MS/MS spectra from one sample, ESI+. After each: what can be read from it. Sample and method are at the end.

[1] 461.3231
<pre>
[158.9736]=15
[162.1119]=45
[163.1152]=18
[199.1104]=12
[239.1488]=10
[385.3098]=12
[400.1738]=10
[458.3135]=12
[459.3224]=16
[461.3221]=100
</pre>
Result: Formula: undetermined. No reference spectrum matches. tR 6.9 min.

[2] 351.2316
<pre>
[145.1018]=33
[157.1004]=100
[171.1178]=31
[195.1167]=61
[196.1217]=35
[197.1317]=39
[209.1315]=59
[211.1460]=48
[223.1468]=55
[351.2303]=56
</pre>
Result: Tentative composition C24H31O2+. Possibly formed in the source. tR 6.9 min.

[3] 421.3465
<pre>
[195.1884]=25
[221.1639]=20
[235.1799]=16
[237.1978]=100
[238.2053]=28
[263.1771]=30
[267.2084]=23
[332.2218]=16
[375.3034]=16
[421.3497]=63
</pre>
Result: Neutral losses: C2H6O to 375.3034. Formula: undetermined. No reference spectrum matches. tR 12.8 min.

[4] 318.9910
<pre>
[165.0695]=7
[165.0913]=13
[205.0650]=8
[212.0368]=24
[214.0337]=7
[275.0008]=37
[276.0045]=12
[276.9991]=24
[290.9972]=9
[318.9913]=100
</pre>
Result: Reads as metal adduct ion. tR 7.9 min.

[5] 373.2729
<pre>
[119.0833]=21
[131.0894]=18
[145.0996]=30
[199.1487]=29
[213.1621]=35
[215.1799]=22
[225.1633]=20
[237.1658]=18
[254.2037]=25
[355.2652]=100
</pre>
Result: Formula: undetermined. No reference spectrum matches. tR 11.2 min.

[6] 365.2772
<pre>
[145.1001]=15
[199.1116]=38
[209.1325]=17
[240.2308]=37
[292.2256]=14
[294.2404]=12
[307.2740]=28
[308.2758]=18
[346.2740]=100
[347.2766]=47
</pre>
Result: Small ions: 145.1001 C11H13+. Formula: undetermined. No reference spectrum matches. tR 7.0 min.

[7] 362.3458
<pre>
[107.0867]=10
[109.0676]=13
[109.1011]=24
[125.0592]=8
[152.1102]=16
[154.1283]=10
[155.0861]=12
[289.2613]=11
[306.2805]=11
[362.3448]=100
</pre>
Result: Small ions: 155.0861 C12H11+, 109.1011 C8H13+. Formula: undetermined. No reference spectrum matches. tR 13.3 min.

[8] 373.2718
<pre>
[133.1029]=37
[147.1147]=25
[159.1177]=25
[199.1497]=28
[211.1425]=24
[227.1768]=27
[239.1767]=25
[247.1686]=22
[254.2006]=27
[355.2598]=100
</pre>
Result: Neutral losses: H2O to 355.2598. Formula: undetermined. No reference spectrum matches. tR 12.2 min.

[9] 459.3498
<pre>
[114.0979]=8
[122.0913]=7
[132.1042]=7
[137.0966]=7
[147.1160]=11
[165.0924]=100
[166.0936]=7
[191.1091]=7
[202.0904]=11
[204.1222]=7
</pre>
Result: Small ions: 147.1160 C11H15+, 137.0966 C9H13O+. Formula: undetermined. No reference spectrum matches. tR 12.7 min.

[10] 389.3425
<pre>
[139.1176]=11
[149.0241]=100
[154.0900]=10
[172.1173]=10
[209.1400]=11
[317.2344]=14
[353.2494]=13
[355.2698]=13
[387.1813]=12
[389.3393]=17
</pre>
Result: Formula: undetermined. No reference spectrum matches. tR 13.6 min.

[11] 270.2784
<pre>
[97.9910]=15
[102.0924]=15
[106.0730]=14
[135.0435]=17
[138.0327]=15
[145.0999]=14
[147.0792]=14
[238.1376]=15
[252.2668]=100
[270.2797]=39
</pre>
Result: Ion C17H36NO+, likely [M+H]+ of C17H35NO; structure open. Some main peaks are unassigned, so the spectrum may be mixed. tR 8.8 min.

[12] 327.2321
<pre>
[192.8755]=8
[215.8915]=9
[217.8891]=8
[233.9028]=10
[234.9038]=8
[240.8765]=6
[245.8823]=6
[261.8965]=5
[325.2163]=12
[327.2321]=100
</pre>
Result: Tentative composition C22H31O2+. tR 14.1 min.

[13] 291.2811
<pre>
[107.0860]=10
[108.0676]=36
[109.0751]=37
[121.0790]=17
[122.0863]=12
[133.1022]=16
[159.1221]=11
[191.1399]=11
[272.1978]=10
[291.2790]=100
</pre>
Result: Small ions: 107.0860 C8H11+. Formula: undetermined. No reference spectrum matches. tR 13.4 min.

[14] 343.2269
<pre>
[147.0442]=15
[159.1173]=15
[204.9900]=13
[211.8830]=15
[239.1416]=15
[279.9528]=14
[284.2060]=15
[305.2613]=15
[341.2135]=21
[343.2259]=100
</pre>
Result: Ion formula C22H31O3+; adduct and structure open. Some main peaks are unassigned, so the spectrum may be mixed. tR 14.9 min.

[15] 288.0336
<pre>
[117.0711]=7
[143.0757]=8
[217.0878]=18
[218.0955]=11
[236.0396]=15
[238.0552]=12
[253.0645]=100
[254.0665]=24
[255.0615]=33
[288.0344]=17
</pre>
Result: Tentative composition C16H12Cl2N+. tR 9.7 min.
Annotated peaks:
m/z 218.0955 C16H12N+
m/z 236.0396 C16H9Cl+•
m/z 238.0552 C16H11Cl+•
m/z 253.0645 C16H12ClN+•
m/z 288.0344 C16H12Cl2N+ precursor

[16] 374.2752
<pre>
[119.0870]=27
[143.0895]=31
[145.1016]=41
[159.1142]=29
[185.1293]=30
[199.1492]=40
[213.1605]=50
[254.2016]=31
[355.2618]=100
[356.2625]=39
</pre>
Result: Small ions: 145.1016 C11H13+. Formula: undetermined. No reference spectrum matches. tR 11.4 min.

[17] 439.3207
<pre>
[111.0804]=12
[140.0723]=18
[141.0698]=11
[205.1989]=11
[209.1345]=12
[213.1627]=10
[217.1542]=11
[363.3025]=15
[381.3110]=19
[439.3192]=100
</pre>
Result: Tentative composition C29H43O3+. tR 12.6 min.

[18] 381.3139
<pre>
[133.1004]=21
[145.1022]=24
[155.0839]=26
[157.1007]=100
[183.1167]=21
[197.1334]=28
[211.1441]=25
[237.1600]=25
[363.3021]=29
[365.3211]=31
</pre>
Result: Tentative composition C27H41O+. tR 8.6 min.

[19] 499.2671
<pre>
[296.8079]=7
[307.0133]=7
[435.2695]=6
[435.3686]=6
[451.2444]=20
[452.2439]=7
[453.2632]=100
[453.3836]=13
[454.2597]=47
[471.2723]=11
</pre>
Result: Neutral losses: CO to 471.2723, CH2O2 to 453.2632. Formula: undetermined. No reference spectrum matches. tR 15.4 min.

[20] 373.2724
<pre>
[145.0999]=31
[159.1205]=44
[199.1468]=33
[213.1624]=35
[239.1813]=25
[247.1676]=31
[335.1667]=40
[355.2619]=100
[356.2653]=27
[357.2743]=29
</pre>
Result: Ion formula C24H37O3+; adduct and structure open. Some main peaks are unassigned, so the spectrum may be mixed. tR 11.8 min.

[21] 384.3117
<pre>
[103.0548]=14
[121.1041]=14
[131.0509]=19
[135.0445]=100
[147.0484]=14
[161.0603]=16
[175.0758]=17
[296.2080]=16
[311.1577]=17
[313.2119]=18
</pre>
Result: Small ions: 103.0548 C8H7+. Formula: undetermined. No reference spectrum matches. tR 10.9 min.

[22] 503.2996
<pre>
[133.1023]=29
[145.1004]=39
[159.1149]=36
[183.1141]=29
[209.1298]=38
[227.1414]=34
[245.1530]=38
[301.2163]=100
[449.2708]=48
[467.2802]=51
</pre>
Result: Tentative composition C29H43O7+. tR 7.8 min.

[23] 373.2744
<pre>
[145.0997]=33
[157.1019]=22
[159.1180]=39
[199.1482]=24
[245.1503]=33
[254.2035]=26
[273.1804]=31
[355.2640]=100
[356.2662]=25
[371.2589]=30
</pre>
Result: Neutral losses: H2O to 355.2640. Formula: undetermined. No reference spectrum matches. tR 10.0 min.

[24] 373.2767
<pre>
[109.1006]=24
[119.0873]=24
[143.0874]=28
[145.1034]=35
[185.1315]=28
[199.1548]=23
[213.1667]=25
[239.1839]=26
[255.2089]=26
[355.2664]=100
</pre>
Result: Neutral losses: H2O to 355.2664. Small ions: 109.1006 C8H13+. Formula: undetermined. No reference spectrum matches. tR 12.8 min.

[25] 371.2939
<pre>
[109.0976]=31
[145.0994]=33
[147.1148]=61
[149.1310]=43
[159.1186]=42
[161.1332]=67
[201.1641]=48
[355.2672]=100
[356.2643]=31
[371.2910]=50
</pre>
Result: Formula: undetermined. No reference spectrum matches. tR 9.7 min.

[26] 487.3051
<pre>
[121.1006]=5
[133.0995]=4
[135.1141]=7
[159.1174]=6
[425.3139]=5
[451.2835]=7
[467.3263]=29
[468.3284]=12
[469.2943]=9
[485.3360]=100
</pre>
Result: Tentative composition C29H43O6+. Some main peaks are unassigned, so the spectrum may be mixed. tR 9.0 min.

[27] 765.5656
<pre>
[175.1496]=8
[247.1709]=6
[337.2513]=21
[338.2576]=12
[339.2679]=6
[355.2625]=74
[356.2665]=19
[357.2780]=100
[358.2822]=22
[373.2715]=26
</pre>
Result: Tentative composition C48H77O7+. tR 8.4 min.
Annotated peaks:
m/z 337.2513 C24H33O+
m/z 338.2576 C24H34O+•
m/z 339.2679 C24H35O+
m/z 355.2625 C24H35O2+
m/z 357.2780 C24H37O2+
m/z 373.2715 C24H37O3+

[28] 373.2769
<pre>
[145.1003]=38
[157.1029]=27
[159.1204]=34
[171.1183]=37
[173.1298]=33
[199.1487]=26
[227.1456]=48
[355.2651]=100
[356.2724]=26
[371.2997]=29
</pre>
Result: Neutral losses: H2O to 355.2651. Small ions: 145.1003 C11H13+. Candidate ion formulas, none certain: C21H41O3S+ (score 0.49, explains 45%). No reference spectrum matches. tR 13.8 min.

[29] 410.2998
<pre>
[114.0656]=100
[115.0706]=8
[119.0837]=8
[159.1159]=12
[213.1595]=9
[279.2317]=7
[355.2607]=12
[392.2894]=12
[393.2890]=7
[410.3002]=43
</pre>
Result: Neutral losses: H2O to 392.2894. Small ions: 159.1159 C12H15+. Candidate ion formulas, none certain: C22H40N3O4+ (score 0.44, explains 63%). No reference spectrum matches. tR 7.0 min.

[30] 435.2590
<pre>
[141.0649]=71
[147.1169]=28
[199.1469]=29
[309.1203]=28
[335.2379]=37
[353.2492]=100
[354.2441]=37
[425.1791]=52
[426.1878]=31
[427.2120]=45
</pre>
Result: Small ions: 147.1169 C11H15+, 141.0649 C6H9N2O2+. Formula: undetermined. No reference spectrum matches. tR 6.7 min.

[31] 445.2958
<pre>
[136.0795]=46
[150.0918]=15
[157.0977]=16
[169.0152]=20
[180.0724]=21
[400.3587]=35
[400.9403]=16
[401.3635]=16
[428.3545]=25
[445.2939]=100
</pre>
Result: Small ions: 150.0918 C9H12NO+. Formula: undetermined. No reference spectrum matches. tR 12.8 min.

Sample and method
The study covers: Homo sapiens, Rattus norvegicus
MS platform: maXis
Preparation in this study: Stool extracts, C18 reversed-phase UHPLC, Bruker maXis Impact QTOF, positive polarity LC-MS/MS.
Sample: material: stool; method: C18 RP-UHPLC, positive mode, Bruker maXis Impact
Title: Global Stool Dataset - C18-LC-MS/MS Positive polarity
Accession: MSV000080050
